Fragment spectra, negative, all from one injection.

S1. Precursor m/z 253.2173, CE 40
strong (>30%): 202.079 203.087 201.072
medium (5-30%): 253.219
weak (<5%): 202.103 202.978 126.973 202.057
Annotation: C16H29O2-; most likely C16H30O2 as [M-H]-. No structure assigned. Some main peaks are unassigned, so the spectrum may be mixed. The spectrum may be mixed. Observed at 152 s.

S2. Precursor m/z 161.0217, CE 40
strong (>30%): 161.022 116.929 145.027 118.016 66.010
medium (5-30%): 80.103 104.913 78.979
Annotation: Best ion formula, uncertain: C5HN6O-. The spectrum may be mixed. Observed at 158 s.

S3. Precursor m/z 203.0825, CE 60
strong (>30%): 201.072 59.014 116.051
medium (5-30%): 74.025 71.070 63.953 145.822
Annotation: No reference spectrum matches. Formula: undetermined. Observed at 149 s.

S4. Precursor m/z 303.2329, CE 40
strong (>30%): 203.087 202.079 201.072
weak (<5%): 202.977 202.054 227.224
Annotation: Best ion formula, uncertain: C20H31O2-. Some main peaks are unassigned, so the spectrum may be mixed. Observed at 144 s.

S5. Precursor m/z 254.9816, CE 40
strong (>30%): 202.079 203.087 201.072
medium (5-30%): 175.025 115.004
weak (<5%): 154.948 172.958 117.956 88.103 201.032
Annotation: Best ion formula, uncertain: C6H7O9S-. The call may need more than this one scan. Some main peaks are unassigned, so the spectrum may be mixed. The spectrum may be mixed. Observed at 145 s.

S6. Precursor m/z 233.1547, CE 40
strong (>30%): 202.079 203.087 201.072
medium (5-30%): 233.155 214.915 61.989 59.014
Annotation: Best ion formula, uncertain: C15H21O2-. Some main peaks are unassigned, so the spectrum may be mixed. The spectrum may be mixed. Observed at 164 s.

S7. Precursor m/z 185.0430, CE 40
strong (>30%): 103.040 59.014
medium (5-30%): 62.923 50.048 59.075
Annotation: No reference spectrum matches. Formula: undetermined. Observed at 167 s.

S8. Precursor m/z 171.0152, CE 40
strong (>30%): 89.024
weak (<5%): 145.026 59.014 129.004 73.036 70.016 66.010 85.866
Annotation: Probably not a sample metabolite as such: magnesium adduct ion, MgC5H7O5-. Estimated probability 0.85. The spectrum may be mixed. Observed at 171 s.

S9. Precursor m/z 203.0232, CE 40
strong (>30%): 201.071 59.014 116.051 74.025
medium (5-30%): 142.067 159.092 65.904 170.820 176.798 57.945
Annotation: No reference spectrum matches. Formula: undetermined. The spectrum may be mixed. Observed at 150 s.

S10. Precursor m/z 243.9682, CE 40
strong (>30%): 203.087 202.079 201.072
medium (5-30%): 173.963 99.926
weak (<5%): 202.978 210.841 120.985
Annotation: Likely metal adduct ion. Estimated probability 0.61. Observed at 169 s.

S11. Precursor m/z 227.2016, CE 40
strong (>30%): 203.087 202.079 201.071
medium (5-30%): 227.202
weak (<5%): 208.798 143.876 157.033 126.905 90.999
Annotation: The ion is C14H27O2-. Some main peaks are unassigned, so the spectrum may be mixed. The spectrum may be mixed. Observed at 158 s.

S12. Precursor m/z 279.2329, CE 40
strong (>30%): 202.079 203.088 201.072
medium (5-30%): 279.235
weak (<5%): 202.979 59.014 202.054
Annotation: Best ion formula, uncertain: C18H31O2-. Some main peaks are unassigned, so the spectrum may be mixed. Observed at 160 s.

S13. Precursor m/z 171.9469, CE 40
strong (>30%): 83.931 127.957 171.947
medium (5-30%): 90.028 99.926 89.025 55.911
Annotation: Likely inorganic or metal-containing ion. Estimated probability 0.80. Observed at 168 s.

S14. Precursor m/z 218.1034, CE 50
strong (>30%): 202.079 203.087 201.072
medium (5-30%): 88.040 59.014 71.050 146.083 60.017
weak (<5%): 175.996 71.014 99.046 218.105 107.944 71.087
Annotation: The ion is C9H16NO5-. Some main peaks are unassigned, so the spectrum may be mixed. Observed at 167 s.

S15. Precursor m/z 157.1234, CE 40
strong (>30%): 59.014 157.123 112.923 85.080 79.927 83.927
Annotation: C9H17O2-; most likely C9H18O2 as [M-H]-. No structure assigned. The spectrum may be mixed. Observed at 153 s.

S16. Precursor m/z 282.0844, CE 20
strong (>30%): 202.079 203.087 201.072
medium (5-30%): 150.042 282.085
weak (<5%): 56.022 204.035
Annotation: Best ion formula, uncertain: C10H12N5O5-. Some main peaks are unassigned, so the spectrum may be mixed. Observed at 159 s.

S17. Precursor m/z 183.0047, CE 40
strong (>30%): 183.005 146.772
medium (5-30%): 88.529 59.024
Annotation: The ion is C6H3N2O5-. This scan alone may not settle the call. The spectrum may be mixed. Observed at 169 s.

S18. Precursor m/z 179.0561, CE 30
strong (>30%): 179.056 [C6H11O6- (precursor)] 87.009 [C3H3O3- (C3H8O3 lost)] 161.046 [C6H9O5- (H2O lost)] 87.015 103.995
Annotation: C6H11O6-; most likely C6H12O6 as [M-H]-. No structure assigned. Estimated probability 0.86. Observed at 154 s.
Chance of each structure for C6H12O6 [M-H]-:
  myo-Inositol, OC1C(O)C(O)C(O)C(O)C1O: 0.37
  something else: 0.63

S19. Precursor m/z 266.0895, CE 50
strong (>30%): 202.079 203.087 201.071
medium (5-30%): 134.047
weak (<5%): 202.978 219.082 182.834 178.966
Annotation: Best ion formula, uncertain: C10H12N5O4-. Some main peaks are unassigned, so the spectrum may be mixed. Observed at 161 s.

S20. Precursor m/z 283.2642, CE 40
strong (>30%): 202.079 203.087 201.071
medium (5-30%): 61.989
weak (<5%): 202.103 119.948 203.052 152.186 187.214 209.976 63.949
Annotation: The ion is C18H35O2-. Some main peaks are unassigned, so the spectrum may be mixed. Observed at 160 s.

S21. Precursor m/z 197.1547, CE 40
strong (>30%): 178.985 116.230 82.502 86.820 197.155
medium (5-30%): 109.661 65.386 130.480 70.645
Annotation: The ion is C12H21O2-. This scan alone may not settle the call. Some main peaks are unassigned, so the spectrum may be mixed. The spectrum may be mixed. Observed at 146 s.

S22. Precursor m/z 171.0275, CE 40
strong (>30%): 89.024 [C3H5O3- (C2H3NaO2 lost)]
weak (<5%): 69.951 131.927
Annotation: C5H8NaO5-; most likely C4H8O3 as [M-H+HCOONa]-. No structure assigned. This ion alone may not settle the call. Estimated probability 0.75. Observed at 173 s.

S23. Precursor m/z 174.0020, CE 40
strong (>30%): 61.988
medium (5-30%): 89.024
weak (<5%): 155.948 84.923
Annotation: Likely inorganic or metal-containing ion. Estimated probability 0.80. Observed at 168 s.

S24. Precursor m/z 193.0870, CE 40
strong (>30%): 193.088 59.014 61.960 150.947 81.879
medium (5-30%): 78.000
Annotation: Best ion formula, uncertain: C11H13O3-. The spectrum may be mixed. Observed at 166 s.

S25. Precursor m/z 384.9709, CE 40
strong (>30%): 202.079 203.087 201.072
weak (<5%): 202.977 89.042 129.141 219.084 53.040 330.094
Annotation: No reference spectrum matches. Formula candidates: C16H11Cl2O5S- (77% of fragment height). Observed at 146 s.

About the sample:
Mass spectrometer: Thermo Orbitrap Exploris 120
Method: QC scan range m/z 150-400
Run type: pooled QC
Run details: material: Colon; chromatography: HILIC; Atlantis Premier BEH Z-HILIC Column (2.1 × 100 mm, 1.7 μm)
Data set: Untargeted metabolomics of the colon tissues from TIGARf/f mice and TIGARf/fVil1-Cre mice
Accession: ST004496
